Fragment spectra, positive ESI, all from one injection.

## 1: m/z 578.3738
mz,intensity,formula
87.044,109,C4H7O2+
89.060,917,C4H9O2+
90.063,46,
103.076,999,C5H11O2+ (*CCOCCOC)
104.079,56,
117.091,48,C6H13O2+
133.086,597,
134.089,48,
147.101,378,C7H15O3+ (*CCOCCOCCOC)
163.028,43,
177.112,176,C8H17O4+
193.097,78,
300.086,169,
561.347,59,C25H53O13+
Result: Likely COCCOCCOCCOCCOCCOCCOCCOCCOCCOCCOCCOCCO (C25H52O13, [M+NH4]+). Likely class: Organooxygen compounds. (p = 0.70). Retention time: 2.8 min.
Structure candidates for C25H52O13 [M+NH4]+, most likely first: COCCOCCOCCOCCOCCOCCOCCOCCOCCOCCOCCOCCO (0.70) | something else (0.30)

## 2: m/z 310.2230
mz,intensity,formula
75.100,68,
100.076,92,
101.060,59,C5H9O2+
149.071,25,
175.050,10,
192.076,19,
193.097,33,
248.139,151,
249.142,26,
265.165,999,C12H25O6+
266.168,199,
267.171,12,
280.105,14,
Result: Ion C14H32NO6+, likely [M+NH4]+ of C14H28O6; structure open. This scan alone may not settle the call. (p = 0.78). Retention time: 2.8 min.
Structure candidates for C14H28O6 [M+NH4]+, most likely first: C=CCOCCOCCOCCOCCOCCOC (0.32) | something else (0.68)

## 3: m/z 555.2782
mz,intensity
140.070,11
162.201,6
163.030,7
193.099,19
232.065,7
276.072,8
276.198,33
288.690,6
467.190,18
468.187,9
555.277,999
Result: Ion formula C23H48KO12+; adduct and structure open. This ion alone may not settle the call. Retention time: 2.8 min.

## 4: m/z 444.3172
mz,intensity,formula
89.060,396,C4H9O2+
103.076,999,C5H11O2+
123.092,284,
133.086,241,
147.101,404,C7H15O3+
149.071,708,
166.097,121,
192.076,109,
193.097,595,
219.076,91,
234.182,117,
255.133,209,
297.190,125,C13H29O7+
444.316,595,precursor
Result: Best ion formula, uncertain: C20H46NO9+. (p = 0.65). Retention time: 2.8 min.

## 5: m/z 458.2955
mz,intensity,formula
87.045,120,C4H7O2+
89.060,716,C4H9O2+
101.060,117,C5H9O2+
103.076,999,C5H11O2+
123.092,209,
133.086,455,
147.101,471,C7H15O3+
149.071,122,
155.070,141,
167.081,140,
177.112,129,C8H17O4+
193.097,110,
315.144,285,
458.295,345,precursor
Result: Ion C20H44NO10+, likely [M+NH4]+ of C20H40O10; structure open. (p = 0.72). Retention time: 2.8 min.
Structure candidates for C20H40O10 [M+NH4]+, most likely first: CCOC(=O)CCOCCOCCOCCOCCOCCOCCOCCOC (0.05) | COCCOCCOCCOCCOCCOCCOCCOCCOCC1CO1 (0.05) | something else (0.90)

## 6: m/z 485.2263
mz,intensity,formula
103.076,6,C5H11O2+
189.099,12,
293.137,34,
294.140,7,
319.080,6,
319.116,119,
320.119,22,
337.163,29,
362.122,20,
363.142,113,
364.145,22,
485.226,999,precursor
Result: Ion C25H30N6NaO3+, likely [M+Na]+ of C25H30N6O3; structure open. (p = 0.78). Retention time: 2.8 min.

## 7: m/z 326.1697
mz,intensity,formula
89.060,335,C4H9O2+
133.086,187,
149.071,417,C8H9N2O+
151.034,173,C3H7N2O5+
151.086,420,C8H11N2O+
167.081,192,C8H11N2O2+
175.050,182,C9H7N2O2+
192.076,999,C9H10N3O2+
193.063,491,
207.112,163,C11H15N2O2+
210.087,693,C9H12N3O3+
219.076,178,
237.087,174,C11H13N2O4+
250.118,404,C12H16N3O3+
Result: Best ion formula, uncertain: C15H24N3O5+. (p = 0.65). Retention time: 2.8 min.

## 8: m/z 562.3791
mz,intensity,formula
89.060,999,C4H9O2+
103.076,917,C5H11O2+
107.070,523,C4H11O3+
133.086,636,
147.101,478,C7H15O3+
177.112,213,C8H17O4+
193.097,171,
219.076,746,
220.079,509,
237.087,405,
238.090,300,
281.113,291,
282.116,257,
562.379,332,precursor
Result: Best ion formula, uncertain: C25H56NO12+. (p = 0.70). Retention time: 2.8 min.

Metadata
Source: Homo sapiens
Mass spectrometer: Q Exactive
Study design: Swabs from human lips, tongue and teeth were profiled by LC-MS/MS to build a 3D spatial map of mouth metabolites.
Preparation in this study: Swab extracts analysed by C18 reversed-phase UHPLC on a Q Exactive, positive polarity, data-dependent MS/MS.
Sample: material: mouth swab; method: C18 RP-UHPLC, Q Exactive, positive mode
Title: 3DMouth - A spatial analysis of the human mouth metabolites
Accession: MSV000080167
